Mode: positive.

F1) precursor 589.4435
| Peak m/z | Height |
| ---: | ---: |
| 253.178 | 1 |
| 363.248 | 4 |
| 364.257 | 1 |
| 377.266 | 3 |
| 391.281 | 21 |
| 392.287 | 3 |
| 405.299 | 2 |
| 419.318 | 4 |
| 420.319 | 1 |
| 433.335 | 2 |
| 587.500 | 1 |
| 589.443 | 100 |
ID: C34H62NaO6+; most likely C34H62O6 as [M+Na]+. No structure assigned. A better scan would help confirm this. Confidence 0.76. RT = 7.4 min.
Peaks: 589.443: C34H62NaO6+ precursor | 405.299: C25H41O4+ | 363.248: C20H36NaO4+

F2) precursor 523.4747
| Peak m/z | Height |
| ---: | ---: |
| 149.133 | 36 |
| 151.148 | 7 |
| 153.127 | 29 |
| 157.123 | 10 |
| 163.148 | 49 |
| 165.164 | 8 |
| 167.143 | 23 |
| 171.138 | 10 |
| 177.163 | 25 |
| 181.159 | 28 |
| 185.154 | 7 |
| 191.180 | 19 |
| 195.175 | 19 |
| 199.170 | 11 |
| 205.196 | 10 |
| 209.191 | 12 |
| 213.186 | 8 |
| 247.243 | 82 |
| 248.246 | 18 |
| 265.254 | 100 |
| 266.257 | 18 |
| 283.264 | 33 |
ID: Tentative composition C33H63O4+. A better scan would help confirm this. RT = 7.9 min

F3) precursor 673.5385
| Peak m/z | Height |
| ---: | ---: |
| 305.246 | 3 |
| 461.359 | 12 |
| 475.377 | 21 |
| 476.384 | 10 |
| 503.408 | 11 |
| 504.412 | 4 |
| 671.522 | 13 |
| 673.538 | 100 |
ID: Ranked ion formulas (unconfirmed): C42H73O6+, score 0.41. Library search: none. RT = 8.0 min

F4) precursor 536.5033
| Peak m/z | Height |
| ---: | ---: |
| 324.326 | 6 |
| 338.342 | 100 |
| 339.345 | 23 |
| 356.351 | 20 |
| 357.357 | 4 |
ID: Ranked ion formulas (unconfirmed): C34H66NO3+, score 0.76. The first would be C34H65NO3 as [M+H]+. If C34H66NO3+: peaks explained: 356.351 C22H46NO2+, 338.342 C22H44NO+, 324.326 C21H42NO+. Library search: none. RT = 7.4 min

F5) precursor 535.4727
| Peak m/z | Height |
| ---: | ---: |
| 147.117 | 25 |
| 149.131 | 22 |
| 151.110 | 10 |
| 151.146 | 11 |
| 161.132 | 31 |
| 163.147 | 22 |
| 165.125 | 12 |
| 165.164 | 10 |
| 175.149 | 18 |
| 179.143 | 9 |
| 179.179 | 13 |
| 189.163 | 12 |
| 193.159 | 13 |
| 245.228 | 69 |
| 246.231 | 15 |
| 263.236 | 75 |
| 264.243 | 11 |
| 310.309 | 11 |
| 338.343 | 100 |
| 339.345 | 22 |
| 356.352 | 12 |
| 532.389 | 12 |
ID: Small ions: 165.164 C12H21+, 163.147 C12H19+, 161.132 C12H17+, 149.131 C11H17+, 147.117 C11H15+. No confident formula. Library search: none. RT = 7.8 min

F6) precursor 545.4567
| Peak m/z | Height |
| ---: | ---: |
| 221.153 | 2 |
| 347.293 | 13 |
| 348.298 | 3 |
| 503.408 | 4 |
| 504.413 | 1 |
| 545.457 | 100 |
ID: Neutral losses: C3H6 to 503.408. Ranked ion formulas (unconfirmed): C35H61O4+, score 0.53. The first would be C35H60O4 as [M+H]+. If C35H61O4+: fragments: 503.408 C32H55O4+, 347.293 C23H39O2+, 221.153 C14H21O2+. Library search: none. RT = 7.9 min

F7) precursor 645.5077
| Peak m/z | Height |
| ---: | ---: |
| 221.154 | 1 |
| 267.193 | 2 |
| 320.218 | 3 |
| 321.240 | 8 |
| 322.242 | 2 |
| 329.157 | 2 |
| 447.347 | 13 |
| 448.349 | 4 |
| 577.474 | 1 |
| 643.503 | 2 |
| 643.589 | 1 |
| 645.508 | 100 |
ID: Tentative composition C40H69O6+. Confidence 0.71. RT = 8.1 min.
Peaks: 645.508: C40H69O6+ precursor | 447.347: C28H47O4+ | 321.240: C20H33O3+ | 221.154: C14H21O2+

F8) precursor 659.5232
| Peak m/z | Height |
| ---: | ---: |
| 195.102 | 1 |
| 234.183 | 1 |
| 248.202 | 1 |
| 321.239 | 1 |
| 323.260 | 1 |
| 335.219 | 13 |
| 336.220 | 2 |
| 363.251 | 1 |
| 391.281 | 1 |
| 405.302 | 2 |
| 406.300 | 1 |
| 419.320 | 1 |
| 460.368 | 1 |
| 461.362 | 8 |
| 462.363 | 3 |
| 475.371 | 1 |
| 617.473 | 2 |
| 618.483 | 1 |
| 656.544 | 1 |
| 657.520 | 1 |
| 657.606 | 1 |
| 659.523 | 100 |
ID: Tentative composition C39H72NaO6+. A better scan would help confirm this. Confidence 0.75. RT = 8.1 min.
Peaks: 659.523: C39H72NaO6+ precursor | 617.473: C36H66NaO6+ (C3H6 lost) | 461.362: C29H49O4+ | 391.281: C22H40NaO4+ | 363.251: C22H35O4+ | 335.219: C18H32NaO4+ | 321.239: C18H34NaO3+

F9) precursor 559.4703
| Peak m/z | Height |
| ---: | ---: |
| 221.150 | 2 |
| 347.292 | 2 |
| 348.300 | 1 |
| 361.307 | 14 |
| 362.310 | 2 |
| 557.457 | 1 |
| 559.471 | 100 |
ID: Tentative composition C34H64NaO4+. A better scan would help confirm this. Confidence 0.73. RT = 8.2 min.
Structure candidates for C34H64O4 [M+Na]+, most likely first: FAHFA 34:1, CCCCCCC=CCCCCCCCC(=O)OC(CCCCCCCCC)CCCCCCCC(=O)O, p=5% | 12-hydroxy stearic acid-C16:1, CCCCCCC=CCCCCCCCC(=O)OC(CCCCCC)CCCCCCCCCCC(=O)O, p=5% | 13-(9Z-hexadecenoyloxy)-octadecanoate, CCCCCCC=CCCCCCCCC(=O)OC(CCCCC)CCCCCCCCCCCC(=O)O, p=4% | 5-(9Z-hexadecenoyloxy)-octadecanoate, CCCCCCC=CCCCCCCCC(=O)OC(CCCCCCCCCCCCC)CCCC(=O)O, p=4% | 16-[(Z)-octadec-9-enoyl]oxyhexadecanoic acid, CCCCCCCCC=CCCCCCCCC(=O)OCCCCCCCCCCCCCCCC(=O)O, p=3% | not listed, p=79%
Peaks: 559.471: C34H64NaO4+ precursor | 347.292: C23H39O2+ | 221.150: C12H22NaO2+

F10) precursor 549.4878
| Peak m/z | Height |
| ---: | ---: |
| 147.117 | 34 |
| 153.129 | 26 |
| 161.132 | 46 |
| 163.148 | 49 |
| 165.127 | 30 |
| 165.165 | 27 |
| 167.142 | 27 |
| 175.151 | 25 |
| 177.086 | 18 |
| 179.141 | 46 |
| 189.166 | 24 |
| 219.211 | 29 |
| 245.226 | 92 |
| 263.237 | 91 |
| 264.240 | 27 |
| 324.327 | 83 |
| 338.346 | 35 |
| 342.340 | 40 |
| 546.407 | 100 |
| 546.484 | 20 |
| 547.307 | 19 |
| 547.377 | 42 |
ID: Small ions: 167.142 C11H19O+, 165.127 C11H17O+, 163.148 C12H19+, 161.132 C12H17+, 147.117 C11H15+. No confident formula. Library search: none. RT = 8.2 min

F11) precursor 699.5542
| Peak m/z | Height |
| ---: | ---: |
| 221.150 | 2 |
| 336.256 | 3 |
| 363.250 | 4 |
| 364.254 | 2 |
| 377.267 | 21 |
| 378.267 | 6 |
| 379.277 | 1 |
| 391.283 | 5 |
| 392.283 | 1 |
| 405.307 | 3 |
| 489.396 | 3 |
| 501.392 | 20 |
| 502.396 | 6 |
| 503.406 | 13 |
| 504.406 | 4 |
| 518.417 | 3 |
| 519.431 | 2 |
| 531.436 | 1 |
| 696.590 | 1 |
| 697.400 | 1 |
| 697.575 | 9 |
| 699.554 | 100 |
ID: Tentative composition C44H75O6+. RT = 8.6 min.
Peaks: 699.554: C44H75O6+ precursor | 503.406: C32H55O4+ | 501.392: C32H53O4+ | 391.283: C24H39O4+ | 377.267: C23H37O4+

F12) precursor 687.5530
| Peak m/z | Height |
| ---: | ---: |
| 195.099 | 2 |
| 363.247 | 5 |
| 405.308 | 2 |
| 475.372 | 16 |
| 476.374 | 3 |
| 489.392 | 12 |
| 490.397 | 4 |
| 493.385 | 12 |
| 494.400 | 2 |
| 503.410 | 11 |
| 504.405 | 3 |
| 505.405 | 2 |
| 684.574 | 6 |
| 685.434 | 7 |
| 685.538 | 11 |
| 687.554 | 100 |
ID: Tentative composition C41H76NaO6+. A better scan would help confirm this. RT = 8.2 min

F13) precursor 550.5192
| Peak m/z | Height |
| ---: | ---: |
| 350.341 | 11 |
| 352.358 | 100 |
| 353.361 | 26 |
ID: Ranked ion formulas (unconfirmed): C35H68NO3+, score 0.78. The first would be C35H67NO3 as [M+H]+. If C35H68NO3+: fragments: 352.358 C23H46NO+, 350.341 C23H44NO+. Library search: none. RT = 7.3 min

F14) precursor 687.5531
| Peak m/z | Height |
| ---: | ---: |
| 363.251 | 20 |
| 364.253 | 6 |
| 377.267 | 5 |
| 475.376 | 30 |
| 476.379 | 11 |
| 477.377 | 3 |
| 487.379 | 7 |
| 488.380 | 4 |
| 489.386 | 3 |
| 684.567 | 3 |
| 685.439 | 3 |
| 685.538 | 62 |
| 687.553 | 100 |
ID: Tentative composition C41H76NaO6+. A better scan would help confirm this. RT = 8.3 min

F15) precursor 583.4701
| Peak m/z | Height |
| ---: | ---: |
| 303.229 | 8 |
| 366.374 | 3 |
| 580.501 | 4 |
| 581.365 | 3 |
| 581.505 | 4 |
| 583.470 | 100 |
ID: Tentative composition C36H64NaO4+. RT = 8.3 min

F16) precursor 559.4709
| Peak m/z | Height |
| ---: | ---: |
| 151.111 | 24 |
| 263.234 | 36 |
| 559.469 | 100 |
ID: Tentative composition C34H64NaO4+. A better scan would help confirm this. Confidence 0.75. RT = 8.4 min.
Structure candidates for C34H64O4 [M+Na]+, most likely first: 13-(9Z-hexadecenoyloxy)-octadecanoate, CCCCCCC=CCCCCCCCC(=O)OC(CCCCC)CCCCCCCCCCCC(=O)O, p=5% | 10-[(Z)-hexadec-9-enoyl]oxyoctadecanoic acid, CCCCCCC=CCCCCCCCC(=O)OC(CCCCCCCC)CCCCCCCCC(=O)O, p=3% | 5-(9Z-hexadecenoyloxy)-octadecanoate, CCCCCCC=CCCCCCCCC(=O)OC(CCCCCCCCCCCCC)CCCC(=O)O, p=3% | 12-hydroxy stearic acid-C16:1, CCCCCCC=CCCCCCCCC(=O)OC(CCCCCC)CCCCCCCCCCC(=O)O, p=3% | not listed, p=86%
Peaks: 559.469: C34H64NaO4+ precursor | 263.234: C16H32NaO+ | 151.111: C10H15O+

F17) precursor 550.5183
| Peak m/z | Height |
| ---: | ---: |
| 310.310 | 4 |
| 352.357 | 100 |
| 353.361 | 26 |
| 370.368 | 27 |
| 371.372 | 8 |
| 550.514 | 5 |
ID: Ranked ion formulas (unconfirmed): C35H68NO3+, score 0.80. The first would be C35H67NO3 as [M+H]+. If C35H68NO3+: assigned ions: 370.368 C23H48NO2+, 352.357 C23H46NO+, 310.310 C20H40NO+. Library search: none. RT = 7.6 min

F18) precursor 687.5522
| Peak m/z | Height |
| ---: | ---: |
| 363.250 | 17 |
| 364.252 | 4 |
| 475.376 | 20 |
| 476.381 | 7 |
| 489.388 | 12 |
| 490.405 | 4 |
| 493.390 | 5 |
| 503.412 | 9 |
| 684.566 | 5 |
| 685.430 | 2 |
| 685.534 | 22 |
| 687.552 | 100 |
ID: Tentative composition C41H76NaO6+. A better scan would help confirm this. Confidence 0.70. RT = 8.2 min.
Peaks: 687.552: C41H76NaO6+ precursor | 489.388: C29H54NaO4+ | 475.376: C30H51O4+

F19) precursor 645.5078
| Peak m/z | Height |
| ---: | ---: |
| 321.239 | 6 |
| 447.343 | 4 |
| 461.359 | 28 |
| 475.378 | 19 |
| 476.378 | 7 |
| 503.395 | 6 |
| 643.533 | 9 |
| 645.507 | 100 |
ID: Tentative composition C38H70NaO6+. A better scan would help confirm this. Confidence 0.70. RT = 7.5 min.
Structure candidates for C38H70O6 [M+Na]+, most likely first: CCCCCCC(O)CC=CCCCCCCCC(=O)OCCOC(=O)CCCCCCCC=CCC(O)CCCCCC, p=15% | not listed, p=85%
Peaks: 645.507: C38H70NaO6+ precursor | 475.378: C30H51O4+ | 461.359: C27H50NaO4+ | 321.239: C18H34NaO3+

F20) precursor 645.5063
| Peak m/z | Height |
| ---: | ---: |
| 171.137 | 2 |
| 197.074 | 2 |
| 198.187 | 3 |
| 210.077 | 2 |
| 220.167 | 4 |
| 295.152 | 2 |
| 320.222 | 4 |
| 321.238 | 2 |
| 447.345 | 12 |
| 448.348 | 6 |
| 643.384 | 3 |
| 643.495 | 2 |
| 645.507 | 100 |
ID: Tentative composition C40H69O6+. A better scan would help confirm this. RT = 8.1 min

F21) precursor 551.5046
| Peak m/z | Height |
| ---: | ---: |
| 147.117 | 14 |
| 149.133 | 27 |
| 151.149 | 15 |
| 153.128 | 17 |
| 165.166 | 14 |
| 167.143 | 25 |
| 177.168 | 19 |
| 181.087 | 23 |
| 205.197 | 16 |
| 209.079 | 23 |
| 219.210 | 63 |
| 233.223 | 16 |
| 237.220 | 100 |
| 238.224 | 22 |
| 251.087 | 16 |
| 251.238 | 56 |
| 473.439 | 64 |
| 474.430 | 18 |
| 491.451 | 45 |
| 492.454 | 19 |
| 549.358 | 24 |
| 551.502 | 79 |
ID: Composition C35H67O4+; not identified further. RT = 8.7 min

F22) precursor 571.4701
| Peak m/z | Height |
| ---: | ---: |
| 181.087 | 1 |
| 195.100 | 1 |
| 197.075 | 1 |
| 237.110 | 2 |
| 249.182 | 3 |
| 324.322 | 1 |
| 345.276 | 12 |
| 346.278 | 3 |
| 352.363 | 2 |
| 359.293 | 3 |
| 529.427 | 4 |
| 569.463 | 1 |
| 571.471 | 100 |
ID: C35H64NaO4+; most likely C35H64O4 as [M+Na]+. No structure assigned. Class: Fatty Acyls. Another ion of the same compound would help confirm this. Confidence 0.90. RT = 8.1 min.
Peaks: 571.471: C35H64NaO4+ precursor | 359.293: C24H39O2+ | 249.182: C14H26NaO2+ | 195.100: C11H15O3+

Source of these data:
Mass spectrometer: maXis
Study design: Synthetic mixtures of acyl esters were made by esterification with fatty acids of different chain lengths and analysed by LC-MS/MS to create reference MS/MS spectra. These spectra support reverse metabolomics searches of public data. No biological comparison is designed.
Sample: run type: standard; material: synthetic acyl ester mixture with fatty acid C12:1; method: LC-MS/MS, maXis Q-ToF, positive mode
Project: Synthetic mixtures of acyl esters
